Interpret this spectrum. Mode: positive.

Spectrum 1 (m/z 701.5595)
184.0634 999 C11H8N2O+•
641.5511 111
642.5574 90 C38H77NO4P+ (CHNO2 lost)
683.5563 144
684.6136 27
701.5541 102 precursor
Assignment: Tentative composition C39H78N2O6P+. RT = 16.9 min

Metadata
Instrument: LTQ Velos ETD
Run type: pooled QC
Method: LC-MS/MS lipidomics positive mode
Project: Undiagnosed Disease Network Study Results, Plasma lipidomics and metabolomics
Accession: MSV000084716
